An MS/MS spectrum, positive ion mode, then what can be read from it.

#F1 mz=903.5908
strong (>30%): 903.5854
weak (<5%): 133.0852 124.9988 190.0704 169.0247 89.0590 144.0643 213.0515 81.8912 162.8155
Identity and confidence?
Ion formula probably C56H77N4O6+. What was isolated is the M+2 isotope of that ion. Observed at 711 s.

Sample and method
Source given for the study: environmental samples
Instrument: LTQ Orbitrap Elite
Extract: PPL solid-phase extraction
Latitude and longitude as deposited: 32.87 N, 117.26 W
Method: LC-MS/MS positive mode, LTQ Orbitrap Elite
Setting: pier ocean water
Material: seawater or river water
Study: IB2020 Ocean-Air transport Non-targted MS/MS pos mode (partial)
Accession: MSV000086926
